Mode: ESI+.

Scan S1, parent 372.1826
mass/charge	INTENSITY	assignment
372.1815	1.000	C21H26NO5+ (precursor)
344.1275	0.033
209.1281	0.018
209.0961	0.056	C15H13O+
181.1336	0.074
181.1011	0.052	C14H13+
179.0859	0.022	C14H11+
164.0931	0.278
131.0490	0.081	C9H7O+
105.0338	0.542	C7H5O+
103.0546	0.067	C8H7+
98.9846	0.033
95.0498	0.024	C6H7O+
Tentative composition C21H26NO5+. This ion alone may not settle the call. Confidence 0.51. RT 272 s.

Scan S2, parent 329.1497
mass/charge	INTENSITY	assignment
282.8830	0.034
264.8732	0.078
174.9922	0.063
160.0757	0.203	C10H10NO+
152.0706	1.000	C8H10NO2+
144.0809	0.036
110.0604	0.331	C6H8NO+
98.9846	0.496
83.0497	0.070	C5H7O+
82.0657	0.032
C18H21N2O4+; most likely C18H20N2O4 as [M+H]+. No structure assigned. Confidence 0.72. RT 274 s.
Structure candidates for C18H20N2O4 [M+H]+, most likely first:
- N-[4-[2-(4-acetamidophenoxy)ethoxy]phenyl]acetamide, CC(=O)Nc1ccc(OCCOc2ccc(NC(C)=O)cc2)cc1 11%
- something else 89%

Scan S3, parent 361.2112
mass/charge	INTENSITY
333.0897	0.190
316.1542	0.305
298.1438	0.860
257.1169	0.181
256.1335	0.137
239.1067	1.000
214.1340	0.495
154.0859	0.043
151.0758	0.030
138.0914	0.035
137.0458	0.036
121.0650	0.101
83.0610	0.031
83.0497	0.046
Losses from the precursor: C2H7N to 316.1542. Ranked ion formulas (unconfirmed): C20H29N2O4+ 0.09. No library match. RT 275 s.

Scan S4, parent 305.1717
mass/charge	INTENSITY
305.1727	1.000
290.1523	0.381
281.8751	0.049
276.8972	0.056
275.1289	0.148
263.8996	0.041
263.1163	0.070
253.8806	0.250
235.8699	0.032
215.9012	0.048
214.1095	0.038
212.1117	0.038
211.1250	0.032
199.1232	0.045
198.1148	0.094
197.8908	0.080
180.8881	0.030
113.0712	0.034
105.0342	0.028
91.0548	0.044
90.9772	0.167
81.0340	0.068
By mass alone: 113.0712 C5H9N2O+, 91.0548 C7H7+, 81.0340 C5H5O+. Formula: undetermined. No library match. RT 275 s.

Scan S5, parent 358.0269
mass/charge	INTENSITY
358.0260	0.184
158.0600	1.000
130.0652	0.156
By mass alone: 130.0652 C9H8N+. Possible markers: 130.0652 (indole methylene). Formula: undetermined. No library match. RT 275 s.

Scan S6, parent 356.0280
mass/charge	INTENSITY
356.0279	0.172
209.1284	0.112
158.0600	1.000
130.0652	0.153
By mass alone: 130.0652 C9H8N+. Possible markers: 130.0652 (indole methylene). Ranked ion formulas (unconfirmed): C18H15BrNO2+ 0.25; C16H16Cl2NO2S+ 0.10. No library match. RT 276 s.

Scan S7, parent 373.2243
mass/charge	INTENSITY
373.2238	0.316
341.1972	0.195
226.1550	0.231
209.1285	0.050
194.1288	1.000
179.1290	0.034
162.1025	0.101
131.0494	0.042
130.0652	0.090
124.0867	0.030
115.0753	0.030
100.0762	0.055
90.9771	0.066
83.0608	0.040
Losses from the precursor: CH4O to 341.1972. By mass alone: 130.0652 C9H8N+, 100.0762 C5H10NO+. Formula: undetermined. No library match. RT 279 s.

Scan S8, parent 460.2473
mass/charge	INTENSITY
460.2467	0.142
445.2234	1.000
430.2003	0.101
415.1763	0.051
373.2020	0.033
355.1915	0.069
Ranked ion formulas (unconfirmed): C29H34NO4+ 0.34; C22H39NO7P+ 0.10. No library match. RT 280 s.

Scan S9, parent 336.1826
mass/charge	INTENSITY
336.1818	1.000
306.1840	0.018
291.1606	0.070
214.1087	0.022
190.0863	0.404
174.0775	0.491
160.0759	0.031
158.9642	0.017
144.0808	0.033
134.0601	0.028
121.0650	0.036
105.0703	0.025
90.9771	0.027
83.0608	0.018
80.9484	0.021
Losses from the precursor: CH3NO to 291.1606. By mass alone: 144.0808 C10H10N+, 105.0703 C8H9+. Formula: undetermined. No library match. RT 280 s.

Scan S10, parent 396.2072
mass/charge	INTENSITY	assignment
396.2069	1.000	C26H26N3O+ (precursor)
381.1835	0.192	C25H23N3O+•
378.1954	0.012	C26H24N3+ (loss of H2O)
352.1438	0.040	C23H18N3O+ (loss of C3H8)
339.1346	0.016
338.1296	0.009	C22H16N3O+ (loss of C4H10)
328.1589	0.009
325.1587	0.009	C24H21O+ (loss of C2H5N3)
324.1505	0.007
313.1569	0.006
260.1060	0.006
112.0875	0.009	C5H10N3+
83.0610	0.015	C4H7N2+
C26H26N3O+; most likely C26H25N3O as [M+H]+. No structure assigned. Confidence 0.74. RT 282 s.

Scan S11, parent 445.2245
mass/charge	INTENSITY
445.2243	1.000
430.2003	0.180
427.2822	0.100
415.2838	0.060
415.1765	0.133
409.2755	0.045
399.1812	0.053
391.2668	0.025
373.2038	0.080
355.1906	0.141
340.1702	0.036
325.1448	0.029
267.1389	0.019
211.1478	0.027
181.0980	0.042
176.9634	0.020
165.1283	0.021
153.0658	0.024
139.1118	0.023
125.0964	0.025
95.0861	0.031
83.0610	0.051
Losses from the precursor: C2H6O to 399.1812. By mass alone: 165.1283 C11H17O+, 95.0861 C7H11+, 83.0610 C4H7N2+. Formula: undetermined. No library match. RT 282 s.

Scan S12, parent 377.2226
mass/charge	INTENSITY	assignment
377.2248	1.000	C24H29N2O2+ (precursor)
336.1220	0.061
313.1068	0.052
231.1146	0.030
224.1035	0.062
223.0985	0.046
211.0953	0.030
209.0958	0.221	C15H13O+
200.0711	0.096	C12H10NO2+
188.1077	0.035
181.0846	0.051
180.0805	0.052	C13H10N+
175.1118	0.489	C12H15O+
160.0759	0.044	C10H10NO+
131.0498	0.062	C9H7O+
105.0339	0.431	C7H5O+
95.0498	0.093	C6H7O+
91.0548	0.052	C7H7+
83.0610	0.932	C4H7N2+
C24H29N2O2+; most likely C24H28N2O2 as [M+H]+. No structure assigned. Confidence 0.79. RT 283 s.

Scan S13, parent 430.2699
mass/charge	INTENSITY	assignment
385.2121	1.000	C22H29N2O4+ (loss of C2H7N)
343.2015	0.111	C20H27N2O3+ (loss of C4H9NO)
326.1753	0.214	C20H24NO3+
315.1701	0.240	C18H23N2O3+
298.1436	0.475	C18H20NO3+
256.1331	0.391	C16H18NO2+
239.1065	0.666	C16H15O2+
83.0610	0.062	C4H7N2+
Tentative composition C24H36N3O4+. Confidence 0.61. RT 284 s.

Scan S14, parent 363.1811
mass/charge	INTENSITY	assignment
363.1787	0.147	C21H23N4O2+ (precursor)
216.1131	1.000	C12H14N3O+
131.0492	0.046	C9H7O+
105.0338	0.118	C7H5O+
Tentative composition C21H23N4O2+. Confidence 0.58. RT 288 s.

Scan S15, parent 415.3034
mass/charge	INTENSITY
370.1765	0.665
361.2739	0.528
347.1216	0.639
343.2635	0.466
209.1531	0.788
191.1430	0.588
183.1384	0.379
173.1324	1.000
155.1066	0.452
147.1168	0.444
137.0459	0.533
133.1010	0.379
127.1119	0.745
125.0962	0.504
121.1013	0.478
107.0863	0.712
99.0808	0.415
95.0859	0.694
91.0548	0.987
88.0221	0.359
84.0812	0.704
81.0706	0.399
By mass alone: 173.1324 C13H17+, 147.1168 C11H15+, 133.1010 C10H13+, 121.1013 C9H13+, 107.0863 C8H11+, 99.0808 C6H11O+, 95.0859 C7H11+, 91.0548 C7H7+, 84.0812 C5H10N+, 81.0706 C6H9+. Possible markers: 91.0548 (benzyl or tropylium), 84.0812 (lysine or pipecolate immonium). Formula: undetermined. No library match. RT 291 s.

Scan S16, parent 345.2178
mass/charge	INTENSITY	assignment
345.2170	0.050	C20H29N2O3+ (precursor)
280.8675	0.064
226.8936	0.060
208.8829	0.071
180.1019	1.000	C10H14NO2+
138.0914	0.216	C8H12NO+
121.0650	0.723	C8H9O+
103.0548	0.030
Tentative composition C20H29N2O3+. Confidence 0.57. RT 292 s.

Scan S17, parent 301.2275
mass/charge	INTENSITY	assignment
301.2278	0.053	C19H29N2O+ (precursor)
219.1743	1.000	C15H23O+ (loss of C4H6N2)
203.1434	0.035
181.1055	0.069
180.1017	0.054
122.0682	0.118
121.0650	0.155	C8H9O+
83.0610	0.551	C4H7N2+
C19H29N2O+; most likely C19H28N2O as [M+H]+. No structure assigned. Class: Benzene and substituted derivatives. Confidence 0.80. RT 294 s.
Structure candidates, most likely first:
- 2,6-ditert-butyl-4-[(2-methylimidazol-1-yl)methyl]phenol, Cc1nccn1Cc1cc(C(C)(C)C)c(O)c(C(C)(C)C)c1 as [M+H]+ 13%
- C[n+]1ccn(Cc2cc(C(C)(C)C)c(O)c(C(C)(C)C)c2)c1 as [M]+ 9%
- something else 78%

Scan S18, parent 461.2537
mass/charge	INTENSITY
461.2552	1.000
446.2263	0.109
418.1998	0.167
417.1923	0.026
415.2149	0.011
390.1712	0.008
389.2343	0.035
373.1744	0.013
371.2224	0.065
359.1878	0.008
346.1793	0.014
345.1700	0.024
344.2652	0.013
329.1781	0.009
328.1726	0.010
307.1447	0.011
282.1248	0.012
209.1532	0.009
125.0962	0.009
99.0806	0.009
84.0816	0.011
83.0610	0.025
By mass alone: 84.0816 C5H10N+, 83.0610 C4H7N2+. Formula: undetermined. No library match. RT 295 s.

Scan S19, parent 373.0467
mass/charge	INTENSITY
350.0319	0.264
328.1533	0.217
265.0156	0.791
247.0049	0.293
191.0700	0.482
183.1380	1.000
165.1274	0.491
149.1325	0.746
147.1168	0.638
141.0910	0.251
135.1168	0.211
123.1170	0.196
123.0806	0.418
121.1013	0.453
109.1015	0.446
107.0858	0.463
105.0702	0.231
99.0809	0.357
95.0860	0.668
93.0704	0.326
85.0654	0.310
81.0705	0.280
By mass alone: 149.1325 C11H17+, 147.1168 C11H15+, 135.1168 C10H15+, 123.1170 C9H15+, 121.1013 C9H13+, 109.1015 C8H13+, 107.0858 C8H11+, 105.0702 C8H9+, 99.0809 C6H11O+, 95.0860 C7H11+, 93.0704 C7H9+, 85.0654 C5H9O+, 81.0705 C6H9+. Formula: undetermined. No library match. RT 296 s.

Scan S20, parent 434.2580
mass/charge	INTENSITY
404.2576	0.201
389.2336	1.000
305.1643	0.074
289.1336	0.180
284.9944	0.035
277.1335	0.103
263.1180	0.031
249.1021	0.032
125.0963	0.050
Ranked ion formulas (unconfirmed): C21H40NO6S+ 0.10. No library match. RT 298 s.

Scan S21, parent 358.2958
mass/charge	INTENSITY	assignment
305.2474	0.466	C20H33O2+ (loss of 2 H2O + NH3)
295.1441	0.146
287.2368	0.317	C20H31O+ (loss of H9NO3)
269.2263	0.268	C20H29+ (loss of H11NO4)
236.1069	0.080
229.1952	0.141	C17H25+
213.1637	0.175
191.0702	1.000
177.0549	0.136
163.0753	0.070	C10H11O2+
161.1328	0.098	C12H17+
159.1166	0.076	C12H15+
149.1324	0.074	C11H17+
139.1117	0.174	C9H15O+
135.1167	0.079	C10H15+
133.1012	0.066	C10H13+
123.1170	0.162	C9H15+
121.1016	0.119	C9H13+
109.1016	0.116	C8H13+
107.0858	0.112	C8H11+
95.0860	0.158	C7H11+
81.0704	0.067	C6H9+
C20H40NO4+; most likely C20H36O4 as [M+NH4]+. No structure assigned. Confidence 0.96. RT 298 s.

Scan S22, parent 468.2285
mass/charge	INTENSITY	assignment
468.2281	1.000	C29H30N3O3+ (precursor)
453.2045	0.229	C28H27N3O3+•
432.3186	0.007
422.1859	0.031	C27H24N3O2+ (loss of C2H6O)
407.1621	0.008
396.2069	0.066	C26H26N3O+ (loss of C3H4O2)
383.1260	0.008
380.1754	0.097	C25H22N3O+ (loss of C4H8O2)
379.1681	0.007
378.1964	0.188	C26H24N3+ (loss of C3H6O3)
366.1579	0.012	C24H20N3O+
352.1815	0.009
352.1441	0.012	C23H18N3O+
338.1280	0.015	C22H16N3O+
Tentative composition C29H30N3O3+. Confidence 0.58. RT 299 s.

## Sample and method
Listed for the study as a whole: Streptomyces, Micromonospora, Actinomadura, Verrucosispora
Instrument: Q Exactive
Run details: method: Q Exactive, C18, positive mode; medium: medium A1; time: 7 days; strain: PTE-031; extract: ethyl acetate; material: bacterial culture crude extract
Title: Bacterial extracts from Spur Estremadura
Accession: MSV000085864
